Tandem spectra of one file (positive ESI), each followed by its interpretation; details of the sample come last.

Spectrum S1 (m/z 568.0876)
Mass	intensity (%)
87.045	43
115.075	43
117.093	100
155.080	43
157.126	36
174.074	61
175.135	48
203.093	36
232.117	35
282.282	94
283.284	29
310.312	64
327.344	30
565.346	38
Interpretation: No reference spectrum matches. Formula: undetermined. Small ions: 117.093 C6H13O2+, 87.045 C4H7O2+. Observed at 10.1 min.

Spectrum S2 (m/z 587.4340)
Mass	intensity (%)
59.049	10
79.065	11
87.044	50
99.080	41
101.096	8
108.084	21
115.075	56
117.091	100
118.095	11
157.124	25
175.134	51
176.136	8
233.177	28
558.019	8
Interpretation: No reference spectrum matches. Formula: undetermined. Small ions: 87.044 C4H7O2+, 59.049 C3H7O+. Observed at 10.4 min.

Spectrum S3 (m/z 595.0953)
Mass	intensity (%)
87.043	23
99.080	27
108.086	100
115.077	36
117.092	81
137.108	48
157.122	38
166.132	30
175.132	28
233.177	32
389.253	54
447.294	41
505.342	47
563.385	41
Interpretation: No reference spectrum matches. Formula: undetermined. Small ions: 137.108 C8H13N2+, 87.043 C4H7O2+. Observed at 10.4 min.

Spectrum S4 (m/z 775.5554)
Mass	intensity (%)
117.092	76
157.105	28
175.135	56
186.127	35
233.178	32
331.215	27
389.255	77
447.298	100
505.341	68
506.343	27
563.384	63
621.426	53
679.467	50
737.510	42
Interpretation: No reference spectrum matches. Formula: undetermined. Observed at 9.6 min.

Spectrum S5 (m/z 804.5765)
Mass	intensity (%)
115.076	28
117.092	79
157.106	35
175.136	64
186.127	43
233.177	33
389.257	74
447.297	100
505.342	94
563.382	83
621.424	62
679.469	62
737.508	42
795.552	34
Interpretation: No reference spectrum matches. Formula: undetermined. Observed at 9.8 min.

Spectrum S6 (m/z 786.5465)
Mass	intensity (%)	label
108.087	1
115.078	1
117.091	1	C6H13O2+
157.109	1
175.137	1
389.257	1
447.297	1	C25H45NaO3P+
505.337	1
506.344	1
563.386	1
621.422	1
679.468	2
737.507	1
786.547	100	C44H78NNaO7P+ precursor
Interpretation: Tentatively the lipid PC O-36:6 (C44H78NO7P, [M+Na]+). Another ion of the same compound would help confirm this. Observed at 9.5 min.

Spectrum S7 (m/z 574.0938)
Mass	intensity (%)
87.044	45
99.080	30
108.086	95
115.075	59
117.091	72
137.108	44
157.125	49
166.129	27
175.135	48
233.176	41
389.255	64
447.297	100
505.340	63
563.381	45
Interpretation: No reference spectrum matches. Formula: undetermined. Small ions: 87.044 C4H7O2+. Observed at 10.2 min.

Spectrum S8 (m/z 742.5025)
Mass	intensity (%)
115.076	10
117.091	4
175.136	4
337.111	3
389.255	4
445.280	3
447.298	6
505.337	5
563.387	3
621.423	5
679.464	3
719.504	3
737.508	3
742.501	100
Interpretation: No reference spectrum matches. Ranked ion formulas (unconfirmed): C40H73NO9P+ (90% of fragment height). Observed at 9.5 min.

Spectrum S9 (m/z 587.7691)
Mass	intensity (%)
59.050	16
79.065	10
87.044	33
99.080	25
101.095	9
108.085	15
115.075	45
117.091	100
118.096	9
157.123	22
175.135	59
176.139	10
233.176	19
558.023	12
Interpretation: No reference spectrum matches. Formula: undetermined. Small ions: 87.044 C4H7O2+, 59.050 C3H7O+. Observed at 10.4 min.

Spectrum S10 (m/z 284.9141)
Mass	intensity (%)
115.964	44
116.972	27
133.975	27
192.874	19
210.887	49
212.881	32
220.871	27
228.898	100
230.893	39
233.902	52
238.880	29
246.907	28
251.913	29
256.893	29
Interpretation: Reads as inorganic or metal-containing ion. Observed at 10.1 min.

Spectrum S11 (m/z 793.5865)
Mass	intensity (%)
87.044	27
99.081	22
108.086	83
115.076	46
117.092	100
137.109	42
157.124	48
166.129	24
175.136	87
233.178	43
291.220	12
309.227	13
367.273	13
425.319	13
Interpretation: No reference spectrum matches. Formula: undetermined. Small ions: 137.109 C8H13N2+, 87.044 C4H7O2+. Observed at 9.8 min.

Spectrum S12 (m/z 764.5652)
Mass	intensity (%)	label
87.044	26	C4H7O2+
99.081	29	C6H11O+
101.097	11	C6H13O+
108.086	100
115.077	42	C6H11O2+
117.092	93	C6H13O2+
137.108	40
157.124	43	C9H17O2+
166.128	22
175.135	74
204.155	12
233.178	46
291.220	13
425.317	14	C25H46O3P+
Interpretation: Ion formula probably C44H79NO7P+. This scan alone may not settle the call. Observed at 9.6 min.

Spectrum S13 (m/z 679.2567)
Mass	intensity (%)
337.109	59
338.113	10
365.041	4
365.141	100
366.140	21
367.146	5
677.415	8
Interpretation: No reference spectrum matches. Ranked ion formulas (unconfirmed): C33H43O15+ (91% of fragment height); C31H44NaO15+ (91% of fragment height). Observed at 10.1 min.

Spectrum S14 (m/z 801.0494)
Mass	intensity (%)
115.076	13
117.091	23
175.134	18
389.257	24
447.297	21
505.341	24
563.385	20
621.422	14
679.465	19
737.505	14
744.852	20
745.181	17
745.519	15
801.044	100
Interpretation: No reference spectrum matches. Formula: undetermined. Observed at 9.9 min.

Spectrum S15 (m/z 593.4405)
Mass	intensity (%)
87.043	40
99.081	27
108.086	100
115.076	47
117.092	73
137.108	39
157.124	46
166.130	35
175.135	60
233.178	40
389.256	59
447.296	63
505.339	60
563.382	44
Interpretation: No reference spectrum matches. Formula: undetermined. Small ions: 87.043 C4H7O2+. Observed at 10.4 min.

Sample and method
Sample origin: Homo sapiens
MS platform: maXis
Preparation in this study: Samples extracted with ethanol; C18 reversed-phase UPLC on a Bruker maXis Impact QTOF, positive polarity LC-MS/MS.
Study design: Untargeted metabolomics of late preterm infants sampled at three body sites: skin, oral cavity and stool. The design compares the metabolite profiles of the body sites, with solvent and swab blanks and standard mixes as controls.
Clinical group: healthy late preterm infant
Material: skin swab
Method: C18 RP-UPLC maXis Impact positive mode
